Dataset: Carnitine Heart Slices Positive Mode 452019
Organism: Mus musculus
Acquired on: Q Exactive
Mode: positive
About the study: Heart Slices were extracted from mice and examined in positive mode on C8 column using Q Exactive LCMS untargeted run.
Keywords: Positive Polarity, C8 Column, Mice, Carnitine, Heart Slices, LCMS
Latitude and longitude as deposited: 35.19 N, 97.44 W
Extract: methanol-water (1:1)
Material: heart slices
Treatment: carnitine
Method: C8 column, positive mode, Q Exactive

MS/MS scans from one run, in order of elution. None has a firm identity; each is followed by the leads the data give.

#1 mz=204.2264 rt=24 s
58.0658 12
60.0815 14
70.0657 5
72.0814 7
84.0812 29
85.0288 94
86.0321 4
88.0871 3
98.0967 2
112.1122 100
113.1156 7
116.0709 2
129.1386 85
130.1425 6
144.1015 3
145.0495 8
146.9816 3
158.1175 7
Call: Ion formula C10H27N4+; adduct and structure open. What was isolated is the M+1 isotope of that ion.

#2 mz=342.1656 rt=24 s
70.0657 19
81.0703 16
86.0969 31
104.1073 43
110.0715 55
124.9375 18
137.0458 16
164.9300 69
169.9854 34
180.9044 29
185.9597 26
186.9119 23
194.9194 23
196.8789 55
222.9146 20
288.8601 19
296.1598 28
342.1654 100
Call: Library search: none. No formula scored well. By mass alone: 110.0715 C5H8N3+, 104.1073 C5H14NO+, 86.0969 C5H12N+, 81.0703 C6H9+, 70.0657 C4H8N+. Possible markers: 110.0715 (histidine immonium), 104.1073 (choline), 86.0969 (leucine or isoleucine immonium).

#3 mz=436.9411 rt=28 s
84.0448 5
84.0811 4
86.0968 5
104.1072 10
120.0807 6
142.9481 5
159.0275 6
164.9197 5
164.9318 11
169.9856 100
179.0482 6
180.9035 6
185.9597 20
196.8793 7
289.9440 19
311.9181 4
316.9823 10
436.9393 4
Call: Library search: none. No formula scored well. By mass alone: 120.0807 C8H10N+, 104.1072 C5H14NO+, 84.0448 C4H6NO+.

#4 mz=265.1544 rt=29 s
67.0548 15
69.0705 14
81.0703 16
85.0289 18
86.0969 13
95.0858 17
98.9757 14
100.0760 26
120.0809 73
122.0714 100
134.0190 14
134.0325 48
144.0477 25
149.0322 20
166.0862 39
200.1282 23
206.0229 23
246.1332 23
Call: Best ion formula, uncertain: C14H21N2O3+.

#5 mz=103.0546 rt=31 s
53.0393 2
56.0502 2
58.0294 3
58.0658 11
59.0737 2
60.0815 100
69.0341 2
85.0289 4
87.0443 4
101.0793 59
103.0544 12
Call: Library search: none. No formula scored well.

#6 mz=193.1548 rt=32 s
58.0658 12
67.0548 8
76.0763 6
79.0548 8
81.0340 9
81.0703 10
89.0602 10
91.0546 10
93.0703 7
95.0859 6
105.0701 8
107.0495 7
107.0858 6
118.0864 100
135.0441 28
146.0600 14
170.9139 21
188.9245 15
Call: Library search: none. Formula candidates: C8H21N2O3+ 0.22. By mass alone: 118.0864 C5H12NO2+, 89.0602 C4H9O2+, 76.0763 C3H10NO+, 58.0658 C3H8N+.

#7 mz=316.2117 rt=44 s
57.0706 19 C4H9+
70.0657 39 C4H8N+
72.0814 30 C4H10N+
81.0705 19 C6H9+
84.0812 31 C5H10N+
86.0969 34 C5H12N+
99.0445 17 C5H7O2+
117.0701 17 C9H9+ loss of C7H21NO5
136.9309 26
154.9415 27
159.0649 34 C7H11O4+ loss of C9H19NO
169.9857 18
172.9521 18
196.9527 24
214.9630 19
216.1232 47 C10H18NO4+ loss of C6H12O
257.0916 17
316.2110 100 C16H30NO5+ (precursor)
Call: Tentatively COC(=O)CCC(=O)OCCN1C(C)(C)CC(O)CC1(C)C (C16H29NO5, [M+H]+). Confidence 0.50.
Structure candidates for C16H29NO5 [M+H]+, most likely first: COC(=O)CCC(=O)OCCN1C(C)(C)CC(O)CC1(C)C 0.50; C=C(CC(=O)OC)OOCCN1C(C)(C)CC(O)CC1(C)C 0.08; something else 0.42

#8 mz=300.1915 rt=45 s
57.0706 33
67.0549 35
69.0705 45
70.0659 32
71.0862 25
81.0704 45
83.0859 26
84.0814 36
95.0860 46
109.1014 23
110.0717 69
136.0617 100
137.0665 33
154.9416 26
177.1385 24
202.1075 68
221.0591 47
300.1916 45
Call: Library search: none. No formula scored well. By mass alone: 110.0717 C5H8N3+, 109.1014 C8H13+, 95.0860 C7H11+, 84.0814 C5H10N+, 83.0859 C6H11+, 81.0704 C6H9+, 71.0862 C5H11+, 70.0659 C4H8N+, 69.0705 C5H9+, 67.0549 C5H7+, 57.0706 C4H9+. Possible markers: 110.0717 (histidine immonium), 84.0814 (lysine or pipecolate immonium), 70.0659 (proline immonium).

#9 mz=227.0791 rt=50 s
55.0550 48 C4H7+ loss of C7H5N2NaO2
57.0706 45 C4H9+ loss of C7H3N2NaO2
67.0549 70 C5H7+ loss of C6H5N2NaO2
69.0705 76 C5H9+ loss of C6H3N2NaO2
70.0657 84 C4H8N+ loss of C7H4NNaO2
79.0548 45 C6H7+ loss of C5H5N2NaO2
81.0704 70 C6H9+ loss of C5H3N2NaO2
86.0969 61
95.0860 77 C7H11+ loss of C4HN2NaO2
109.1014 51
114.0664 45
116.0709 55 C5H10NO2+ loss of C6H2NNa
136.9312 48
142.0863 49
154.9416 68
172.9522 40
196.1084 46
227.0799 100 C11H12N2NaO2+ (precursor)
Call: Best ion formula, uncertain: C11H12N2NaO2+. This ion alone may not settle the call. Confidence 0.60.

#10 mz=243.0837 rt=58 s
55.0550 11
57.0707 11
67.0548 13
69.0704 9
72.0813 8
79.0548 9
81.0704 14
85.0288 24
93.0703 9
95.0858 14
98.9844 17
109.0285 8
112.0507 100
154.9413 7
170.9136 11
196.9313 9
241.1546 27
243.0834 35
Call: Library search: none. No formula scored well. By mass alone: 112.0507 C4H6N3O+, 93.0703 C7H9+, 85.0288 C4H5O2+, 81.0704 C6H9+, 79.0548 C6H7+, 69.0704 C5H9+, 67.0548 C5H7+, 57.0707 C4H9+, 55.0550 C4H7+.

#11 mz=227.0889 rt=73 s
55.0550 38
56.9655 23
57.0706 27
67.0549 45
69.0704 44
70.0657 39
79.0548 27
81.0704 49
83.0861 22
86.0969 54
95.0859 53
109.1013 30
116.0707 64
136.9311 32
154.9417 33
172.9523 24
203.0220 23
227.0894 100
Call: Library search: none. No formula scored well. By mass alone: 116.0707 C5H10NO2+, 95.0859 C7H11+, 83.0861 C6H11+, 81.0704 C6H9+, 69.0704 C5H9+, 67.0549 C5H7+, 57.0706 C4H9+, 55.0550 C4H7+.

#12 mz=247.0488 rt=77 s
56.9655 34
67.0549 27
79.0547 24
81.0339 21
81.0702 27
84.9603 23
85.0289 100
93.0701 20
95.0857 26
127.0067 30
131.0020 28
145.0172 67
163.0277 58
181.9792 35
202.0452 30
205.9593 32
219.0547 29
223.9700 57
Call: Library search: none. No formula scored well. Precursor loses CO to 219.0547. By mass alone: 95.0857 C7H11+, 93.0701 C7H9+, 85.0289 C4H5O2+, 81.0702 C6H9+, 81.0339 C5H5O+, 79.0547 C6H7+, 67.0549 C5H7+.

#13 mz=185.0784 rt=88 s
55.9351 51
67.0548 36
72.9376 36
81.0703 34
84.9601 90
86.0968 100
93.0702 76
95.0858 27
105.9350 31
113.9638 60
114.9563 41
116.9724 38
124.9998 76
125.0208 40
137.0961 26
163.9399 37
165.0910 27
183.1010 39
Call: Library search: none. No formula scored well.

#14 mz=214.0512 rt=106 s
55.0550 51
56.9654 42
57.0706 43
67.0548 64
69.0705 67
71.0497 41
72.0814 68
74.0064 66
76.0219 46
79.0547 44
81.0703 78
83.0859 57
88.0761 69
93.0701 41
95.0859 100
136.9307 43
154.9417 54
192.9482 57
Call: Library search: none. No formula scored well.

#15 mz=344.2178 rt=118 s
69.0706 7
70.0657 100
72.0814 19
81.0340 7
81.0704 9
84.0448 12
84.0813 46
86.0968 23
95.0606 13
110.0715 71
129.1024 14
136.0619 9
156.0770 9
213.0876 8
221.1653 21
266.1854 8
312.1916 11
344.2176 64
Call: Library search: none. Formula candidates: C16H30N3O5+ 0.40. By mass alone: 156.0770 C6H10N3O2+, 129.1024 C6H13N2O+, 110.0715 C5H8N3+, 95.0606 C5H7N2+, 86.0968 C5H12N+, 84.0813 C5H10N+, 84.0448 C4H6NO+, 81.0704 C6H9+, 81.0340 C5H5O+, 72.0814 C4H10N+, 70.0657 C4H8N+, 69.0706 C5H9+. Possible markers: 110.0715 (histidine immonium), 86.0968 (leucine or isoleucine immonium), 84.0813 (lysine or pipecolate immonium).

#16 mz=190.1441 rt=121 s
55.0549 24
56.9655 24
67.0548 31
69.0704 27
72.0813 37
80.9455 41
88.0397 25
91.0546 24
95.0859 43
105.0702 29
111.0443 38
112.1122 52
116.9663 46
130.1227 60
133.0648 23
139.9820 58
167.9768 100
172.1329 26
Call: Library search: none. No formula scored well. Precursor loses C2H4O2 to 130.1227. By mass alone: 112.1122 C7H14N+, 88.0397 C3H6NO2+, 72.0813 C4H10N+, 69.0704 C5H9+, 55.0549 C4H7+.

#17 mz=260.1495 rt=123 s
67.0548 17 C5H7+ loss of C7H15NO5
69.0705 18 C5H9+ loss of C7H13NO5
70.0657 34
72.0814 21
84.0448 29
84.0812 36
85.0289 23 C4H5O2+ loss of C8H17NO3
86.0969 31
95.0859 20 C7H11+ loss of C5H11NO5
98.9846 16
104.1072 20
130.0500 16
137.1073 28
168.1381 52 C10H18NO+ loss of C2H4O4
196.1331 100 C11H18NO2+ loss of CH2O2 + H2O
213.0768 17
214.1432 17 C11H20NO3+ loss of CH2O2
242.1376 51
Call: Best ion formula, uncertain: C12H22NO5+. This ion alone may not settle the call. Confidence 0.51.

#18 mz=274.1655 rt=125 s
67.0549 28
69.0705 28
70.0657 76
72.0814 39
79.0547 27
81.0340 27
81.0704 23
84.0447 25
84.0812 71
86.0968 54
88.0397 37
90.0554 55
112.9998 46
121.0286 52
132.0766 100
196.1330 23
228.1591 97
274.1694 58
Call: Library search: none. No formula scored well. By mass alone: 90.0554 C3H8NO2+, 88.0397 C3H6NO2+, 86.0968 C5H12N+, 84.0812 C5H10N+, 84.0447 C4H6NO+, 81.0704 C6H9+, 81.0340 C5H5O+, 79.0547 C6H7+, 72.0814 C4H10N+, 70.0657 C4H8N+, 69.0705 C5H9+, 67.0549 C5H7+. Possible markers: 86.0968 (leucine or isoleucine immonium), 84.0812 (lysine or pipecolate immonium), 84.0447 (glutamate or glutamine fragment).

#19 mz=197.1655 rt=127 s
55.0185 4 C3H3O+ loss of C8H18N2
56.9655 5
67.0548 10 C5H7+ loss of C6H14N2O
69.0705 5 C5H9+ loss of C6H12N2O
79.0547 6 C6H7+ loss of C5H14N2O
81.0340 6 C5H5O+ loss of C6H16N2
81.0704 7 C6H9+ loss of C5H12N2O
91.0546 5 C7H7+ loss of C4H14N2O
93.0702 8 C7H9+ loss of C4H12N2O
95.0495 7 C6H7O+ loss of C5H14N2
95.0859 4 C7H11+ loss of C4H10N2O
96.0685 7
138.0549 10
152.0704 7
153.1384 18 C9H17N2+ loss of C2H4O
174.9848 6
180.0647 4
197.1647 100 C11H21N2O+ (precursor)
Call: Best ion formula, uncertain: C11H21N2O+. This spectrum alone may not be enough to confirm it. Confidence 0.61.

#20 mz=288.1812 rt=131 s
62.0607 44 C2H8NO+
67.0549 39 C5H7+
70.0657 66 C4H8N+
72.0814 41 C4H10N+
79.0547 47 C6H7+
81.0704 32 C6H9+
84.0448 38 C4H6NO+
84.0813 50 C5H10N+
86.0969 57 C5H12N+
88.0397 83 C3H6NO2+
91.0546 38 C7H7+ loss of C7H19NO5
93.0703 34 C7H9+ loss of C7H17NO5
95.0859 37 C7H11+ loss of C7H15NO5
107.0494 37 C7H7O+ loss of C7H19NO4
113.0599 92 C6H9O2+ loss of C8H17NO3
137.0457 39 C4H9O5+ loss of C10H17N
242.1747 72 C13H24NO3+ loss of CH2O2
288.1800 100 C14H26NO5+ (precursor)
Call: Best ion formula, uncertain: C14H26NO5+. Confidence 0.72.

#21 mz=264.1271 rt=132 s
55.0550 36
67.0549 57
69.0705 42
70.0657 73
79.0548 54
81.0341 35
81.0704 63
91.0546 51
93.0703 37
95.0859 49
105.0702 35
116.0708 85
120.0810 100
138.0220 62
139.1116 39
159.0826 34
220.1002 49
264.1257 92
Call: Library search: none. Formula candidates: C11H22NO4S+ 0.28. By mass alone: 120.0810 C8H10N+, 116.0708 C5H10NO2+, 105.0702 C8H9+, 95.0859 C7H11+, 93.0703 C7H9+, 91.0546 C7H7+, 81.0704 C6H9+, 79.0548 C6H7+, 70.0657 C4H8N+, 69.0705 C5H9+, 67.0549 C5H7+, 55.0550 C4H7+. Possible markers: 120.0810 (phenylalanine immonium), 91.0546 (benzyl or tropylium), 70.0657 (proline immonium).

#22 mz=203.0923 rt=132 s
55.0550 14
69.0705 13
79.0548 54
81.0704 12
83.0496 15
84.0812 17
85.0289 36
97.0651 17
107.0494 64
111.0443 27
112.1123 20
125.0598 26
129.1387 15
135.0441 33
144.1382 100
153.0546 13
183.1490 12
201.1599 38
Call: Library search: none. No formula scored well. By mass alone: 111.0443 C6H7O2+, 97.0651 C6H9O+, 85.0289 C4H5O2+, 84.0812 C5H10N+, 83.0496 C5H7O+, 81.0704 C6H9+, 79.0548 C6H7+, 69.0705 C5H9+, 55.0550 C4H7+. Possible markers: 84.0812 (lysine or pipecolate immonium).

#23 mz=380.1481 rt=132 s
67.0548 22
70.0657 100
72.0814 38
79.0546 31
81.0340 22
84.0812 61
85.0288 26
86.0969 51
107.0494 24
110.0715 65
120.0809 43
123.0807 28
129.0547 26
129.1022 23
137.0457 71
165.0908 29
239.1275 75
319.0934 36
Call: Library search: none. No formula scored well. By mass alone: 123.0807 C8H11O+, 120.0809 C8H10N+, 110.0715 C5H8N3+, 107.0494 C7H7O+, 86.0969 C5H12N+, 85.0288 C4H5O2+, 84.0812 C5H10N+, 81.0340 C5H5O+, 79.0546 C6H7+, 72.0814 C4H10N+, 70.0657 C4H8N+, 67.0548 C5H7+. Possible markers: 120.0809 (phenylalanine immonium), 110.0715 (histidine immonium), 84.0812 (lysine or pipecolate immonium).

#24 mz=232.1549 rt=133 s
55.0550 64 C4H7+ loss of C7H15NO4
56.0502 30 C3H6N+ loss of C8H16O4
67.0548 46 C5H7+ loss of C6H15NO4
69.0705 50 C5H9+ loss of C6H13NO4
79.0547 42 C6H7+ loss of C5H15NO4
81.0340 44 C5H5O+ loss of C6H17NO3
83.0860 100 C6H11+ loss of C5H11NO4
91.0546 45 C7H7+ loss of C4H15NO4
93.0703 47 C7H9+ loss of C4H13NO4
95.0859 38 C7H11+ loss of C4H11NO4
111.0807 36 C7H11O+ loss of C4H11NO3
154.1225 53 C9H16NO+ loss of C2H6O3
157.0857 34 C8H13O3+ loss of C3H9NO
172.1330 33 C9H18NO2+ loss of C2H4O2
175.0966 37 C8H15O4+ loss of C3H7N
184.1697 35
186.1489 63 C10H20NO2+ loss of CH2O2
232.1530 32 C11H22NO4+ (precursor)
Call: Best ion formula, uncertain: C11H22NO4+. Confidence 0.64.

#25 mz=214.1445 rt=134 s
55.0549 27 C4H7+ loss of C7H13NO3
56.0502 20 C3H6N+ loss of C8H14O3
57.0342 22 C3H5O+ loss of C8H15NO2
67.0548 45 C5H7+ loss of C6H13NO3
69.0704 30 C5H9+ loss of C6H11NO3
70.0657 32 C4H8N+ loss of C7H12O3
79.0548 31 C6H7+ loss of C5H13NO3
81.0704 33 C6H9+ loss of C5H11NO3
84.0448 24 C4H6NO+ loss of C7H14O2
91.0546 24 C7H7+ loss of C4H13NO3
93.0703 35 C7H9+ loss of C4H11NO3
95.0859 94 C7H11+ loss of C4H9NO3
105.0701 25 C8H9+ loss of C3H11NO3
135.0804 20 C9H11O+ loss of C2H9NO2
154.1225 21 C9H16NO+ loss of C2H4O2
168.1381 83 C10H18NO+ loss of CH2O2
212.0916 19
214.1436 100 C11H20NO3+ (precursor)
Call: Best ion formula, uncertain: C11H20NO3+. Confidence 0.87.
